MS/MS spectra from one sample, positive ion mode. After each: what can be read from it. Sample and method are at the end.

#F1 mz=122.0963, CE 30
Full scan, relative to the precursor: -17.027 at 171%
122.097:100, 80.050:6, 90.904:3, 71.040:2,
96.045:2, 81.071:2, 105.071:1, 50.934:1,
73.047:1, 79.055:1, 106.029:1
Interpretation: Ion formula probably C8H12N+. RT 14.1 min.

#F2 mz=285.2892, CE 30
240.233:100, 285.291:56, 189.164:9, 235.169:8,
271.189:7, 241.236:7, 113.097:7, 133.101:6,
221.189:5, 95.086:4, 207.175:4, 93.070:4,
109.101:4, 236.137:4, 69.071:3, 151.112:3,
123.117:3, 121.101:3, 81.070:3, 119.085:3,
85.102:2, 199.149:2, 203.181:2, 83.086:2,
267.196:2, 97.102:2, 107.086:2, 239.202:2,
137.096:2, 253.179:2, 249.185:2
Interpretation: Likely N-[3-(Dimethylamino)propyl]dodecanamide, CCCCCCCCCCCC(=O)NCCCN(C)C or a close isomer (C17H36N2O, [M+H]+). (p = 0.71). RT 14.0 min.
Peak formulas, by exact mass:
- 285.291 C17H37N2O+ (precursor)
- 240.233 C15H30NO+
- 133.101 C10H13+
- 113.097 C7H13O+
- 95.086 C7H11+
- 93.070 C7H9+
Candidates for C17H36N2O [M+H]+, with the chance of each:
- N-[3-(Dimethylamino)propyl]dodecanamide, CCCCCCCCCCCC(=O)NCCCN(C)C: 0.71
- not listed: 0.29

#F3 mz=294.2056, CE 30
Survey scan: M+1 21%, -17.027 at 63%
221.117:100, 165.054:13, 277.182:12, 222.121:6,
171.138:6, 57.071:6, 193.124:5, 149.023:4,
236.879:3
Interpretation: Likely formula C17H24O3 ([M+NH4]+, ion C17H28NO3+). RT 14.1 min.

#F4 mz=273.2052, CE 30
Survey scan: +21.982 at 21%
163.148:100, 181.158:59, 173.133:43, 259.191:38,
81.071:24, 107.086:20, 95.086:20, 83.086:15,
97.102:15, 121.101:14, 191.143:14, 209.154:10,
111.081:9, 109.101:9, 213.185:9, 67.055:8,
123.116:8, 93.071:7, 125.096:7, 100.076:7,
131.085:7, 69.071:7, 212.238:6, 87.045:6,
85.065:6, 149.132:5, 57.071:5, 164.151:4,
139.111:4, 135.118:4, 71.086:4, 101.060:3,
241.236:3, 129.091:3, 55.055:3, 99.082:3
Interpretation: Likely formula C15H28O4 ([M+H]+, ion C15H29O4+). Likely class: Fatty Acyls. (p = 0.98). RT 14.1 min.
Peak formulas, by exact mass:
- 259.191 C14H27O4+
- 213.185 C13H25O2+
- 209.154 C13H21O2+
- 173.133 C13H17+
- 163.148 C12H19+
- 139.111 C9H15O+
- 125.096 C8H13O+
- 123.116 C9H15+
- 121.101 C9H13+
- 111.081 C7H11O+
- 109.101 C8H13+
- 107.086 C8H11+
- 97.102 C7H13+
- 95.086 C7H11+
- 93.071 C7H9+
- 87.045 C4H7O2+
- 85.065 C5H9O+
- 83.086 C6H11+
- 81.071 C6H9+
- 69.071 C5H9+
- 67.055 C5H7+
- 57.071 C4H9+
Candidates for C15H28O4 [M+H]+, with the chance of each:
- Dimethyl brassylate, COC(=O)CCCCCCCCCCCC(=O)OC: 0.15
- not listed: 0.85

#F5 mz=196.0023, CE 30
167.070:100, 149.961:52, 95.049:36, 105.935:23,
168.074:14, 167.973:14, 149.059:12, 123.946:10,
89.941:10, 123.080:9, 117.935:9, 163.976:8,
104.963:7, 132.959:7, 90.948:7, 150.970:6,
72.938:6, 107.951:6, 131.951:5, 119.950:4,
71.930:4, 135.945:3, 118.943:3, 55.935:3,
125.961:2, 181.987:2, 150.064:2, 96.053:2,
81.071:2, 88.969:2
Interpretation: Reads as inorganic or metal-containing ion. (p = 0.80). RT 14.0 min.

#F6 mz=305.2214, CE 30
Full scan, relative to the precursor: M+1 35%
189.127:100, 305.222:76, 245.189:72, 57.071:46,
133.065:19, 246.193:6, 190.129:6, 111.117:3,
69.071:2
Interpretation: Ion formula probably C18H29N2O2+. This ion alone may not settle the call. RT 14.1 min.

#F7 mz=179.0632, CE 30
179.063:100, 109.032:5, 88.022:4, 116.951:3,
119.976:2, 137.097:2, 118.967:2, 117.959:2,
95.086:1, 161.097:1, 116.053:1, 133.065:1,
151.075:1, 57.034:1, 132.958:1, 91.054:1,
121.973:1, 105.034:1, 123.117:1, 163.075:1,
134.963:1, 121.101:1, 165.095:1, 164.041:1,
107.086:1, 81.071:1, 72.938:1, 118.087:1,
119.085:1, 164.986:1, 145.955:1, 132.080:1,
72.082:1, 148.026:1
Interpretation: By mass alone: 118.087 C5H12NO2+, 91.054 C7H7+. Often a marker: 91.054 (benzyl or tropylium); isomers are possible. RT 14.1 min.

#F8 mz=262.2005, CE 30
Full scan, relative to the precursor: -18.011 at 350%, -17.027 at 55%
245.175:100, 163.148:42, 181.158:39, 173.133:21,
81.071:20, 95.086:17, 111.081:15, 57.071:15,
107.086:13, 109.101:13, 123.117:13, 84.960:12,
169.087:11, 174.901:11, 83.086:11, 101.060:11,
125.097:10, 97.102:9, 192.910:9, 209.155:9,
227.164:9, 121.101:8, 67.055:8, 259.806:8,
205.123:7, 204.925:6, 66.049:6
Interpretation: [M+NH4]+ of C13H24O4; a weak lead is Brassylic acid, O=C(O)CCCCCCCCCCCC(=O)O or something close to it. Likely class: Fatty Acyls. (p = 0.64). RT 14.1 min.
Peak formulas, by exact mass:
- 245.175 C13H25O4+
- 209.155 C13H21O2+
- 181.158 C12H21O+
- 173.133 C13H17+
- 163.148 C12H19+
- 125.097 C8H13O+
- 123.117 C9H15+
- 121.101 C9H13+
- 111.081 C7H11O+
- 109.101 C8H13+
- 107.086 C8H11+
- 101.060 C5H9O2+
- 97.102 C7H13+
- 95.086 C7H11+
- 83.086 C6H11+
- 81.071 C6H9+
- 67.055 C5H7+
- 57.071 C4H9+
Candidates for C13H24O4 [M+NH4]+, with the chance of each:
- Brassylic acid, O=C(O)CCCCCCCCCCCC(=O)O: 0.64
- not listed: 0.36

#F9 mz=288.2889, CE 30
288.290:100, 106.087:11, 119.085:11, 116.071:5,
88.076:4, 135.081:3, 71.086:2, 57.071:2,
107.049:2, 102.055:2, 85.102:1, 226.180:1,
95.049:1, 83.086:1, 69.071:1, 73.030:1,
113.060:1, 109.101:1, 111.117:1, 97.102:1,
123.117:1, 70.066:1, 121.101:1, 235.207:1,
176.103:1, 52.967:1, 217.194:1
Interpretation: Composition C17H38NO2+; not identified further. RT 14.1 min.

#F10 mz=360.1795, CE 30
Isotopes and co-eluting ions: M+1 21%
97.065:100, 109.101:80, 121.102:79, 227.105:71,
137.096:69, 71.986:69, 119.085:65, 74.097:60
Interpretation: Ion formula probably C20H26NO5+. (p = 0.74). RT 14.1 min.
Peak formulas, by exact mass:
- 137.096 C9H13O+
- 121.102 C9H13+
- 119.085 C9H11+
- 109.101 C8H13+
- 97.065 C6H9O+
- 74.097 C4H12N+
Candidates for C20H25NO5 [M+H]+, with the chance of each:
- O=C(COC(=O)C1CC2CCCC(C1)C2=O)NCCOc1ccccc1: 0.15
- COc1ccc(NC(=O)C(C)OC(=O)C2CC3CCCC(C2)C3=O)cc1: 0.04
- CC(=O)c1c(C)[nH]c(C(=O)COC(=O)C2CC3CCCC(C2)C3=O)c1C: 0.04
- COc1ccccc1NC(=O)C(C)OC(=O)C1CC2CCCC(C1)C2=O: 0.03
- not listed: 0.74

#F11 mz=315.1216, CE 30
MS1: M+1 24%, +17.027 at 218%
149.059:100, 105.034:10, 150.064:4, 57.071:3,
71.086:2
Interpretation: [M+H]+ of C18H18O5, probably Diethylene glycol dibenzoate, O=C(OCCOCCOC(=O)c1ccccc1)c1ccccc1. (p = 0.84). RT 14.1 min.
Peak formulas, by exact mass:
- 149.059 C9H9O2+ (piece *CCOC(=O)c1ccccc1)
- 105.034 C7H5O+ benzoyl
Candidates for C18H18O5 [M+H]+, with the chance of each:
- Diethylene glycol dibenzoate, O=C(OCCOCCOC(=O)c1ccccc1)c1ccccc1: 0.84
- not listed: 0.16

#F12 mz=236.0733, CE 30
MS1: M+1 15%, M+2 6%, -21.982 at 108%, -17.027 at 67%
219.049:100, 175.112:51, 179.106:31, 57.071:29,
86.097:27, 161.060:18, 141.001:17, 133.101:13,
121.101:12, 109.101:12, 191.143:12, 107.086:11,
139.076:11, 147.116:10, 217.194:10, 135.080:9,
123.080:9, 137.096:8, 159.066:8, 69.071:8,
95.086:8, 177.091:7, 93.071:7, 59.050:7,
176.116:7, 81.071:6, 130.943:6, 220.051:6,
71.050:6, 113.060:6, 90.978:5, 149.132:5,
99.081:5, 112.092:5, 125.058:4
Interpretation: Ion formula probably C12H14NO2S+. A better scan would help confirm this. (p = 0.76). RT 14.0 min.
Peak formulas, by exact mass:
- 219.049 C12H11O2S+
- 177.091 C11H13O2+
- 161.060 C10H9O2+
- 141.001 C6H5O2S+
- 139.076 C8H11O2+
- 137.096 C9H13O+
- 135.080 C9H11O+
- 133.101 C10H13+
- 123.080 C8H11O+
- 121.101 C9H13+
- 113.060 C6H9O2+
- 107.086 C8H11+
- 99.081 C6H11O+
- 95.086 C7H11+
- 93.071 C7H9+
- 81.071 C6H9+
- 71.050 C4H7O+
- 69.071 C5H9+
- 59.050 C3H7O+
- 57.071 C4H9+
Candidates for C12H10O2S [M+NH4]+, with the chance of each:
- Diphenylsulfone, O=S(=O)(c1ccccc1)c1ccccc1: 0.16
- not listed: 0.84

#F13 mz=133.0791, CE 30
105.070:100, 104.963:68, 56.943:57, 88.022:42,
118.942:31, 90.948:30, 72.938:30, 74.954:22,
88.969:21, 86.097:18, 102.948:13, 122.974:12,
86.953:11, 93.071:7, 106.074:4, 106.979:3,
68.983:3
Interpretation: Ion formula probably C5H13N2S+. Much of the strong signal is not assigned to this ion. RT 14.1 min.

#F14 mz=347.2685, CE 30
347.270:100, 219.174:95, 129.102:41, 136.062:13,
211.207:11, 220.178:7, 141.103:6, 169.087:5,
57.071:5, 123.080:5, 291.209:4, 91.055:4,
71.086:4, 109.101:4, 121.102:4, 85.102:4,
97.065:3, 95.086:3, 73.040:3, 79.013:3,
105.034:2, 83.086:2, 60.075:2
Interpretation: Ion formula probably C21H35N2O2+. (p = 0.59). RT 14.0 min.
Peak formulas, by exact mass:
- 347.270 C21H35N2O2+ (precursor)
- 291.209 C17H27N2O2+
- 219.174 C15H23O+
- 211.207 C14H27O+
- 141.103 C7H13N2O+
- 129.102 C6H13N2O+
- 123.080 C8H11O+
- 109.101 C8H13+
- 91.055 C7H7+
- 71.086 C5H11+
- 57.071 C4H9+

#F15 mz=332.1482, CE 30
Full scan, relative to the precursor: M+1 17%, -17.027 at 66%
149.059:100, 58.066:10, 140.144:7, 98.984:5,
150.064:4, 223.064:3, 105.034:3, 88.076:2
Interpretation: Likely formula C18H18O5 ([M+NH4]+, ion C18H22NO5+). A better scan would help confirm this. (p = 0.88). RT 14.1 min.
Peak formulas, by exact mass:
- 149.059 C9H9O2+

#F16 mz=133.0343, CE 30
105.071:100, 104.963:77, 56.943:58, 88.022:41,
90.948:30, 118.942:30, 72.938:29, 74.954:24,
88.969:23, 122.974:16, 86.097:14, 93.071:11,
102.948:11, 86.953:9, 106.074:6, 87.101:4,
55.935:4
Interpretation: Reads as inorganic or metal-containing ion. A better scan would help confirm this. (p = 0.78). RT 14.1 min.

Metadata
Source: Homo sapiens
MS platform: Agilent 6545 QTOF
Genotype: control (empty vector)
Strain: MDA-MB-231
Material: breast cancer cells
Extract: 80% methanol
Sample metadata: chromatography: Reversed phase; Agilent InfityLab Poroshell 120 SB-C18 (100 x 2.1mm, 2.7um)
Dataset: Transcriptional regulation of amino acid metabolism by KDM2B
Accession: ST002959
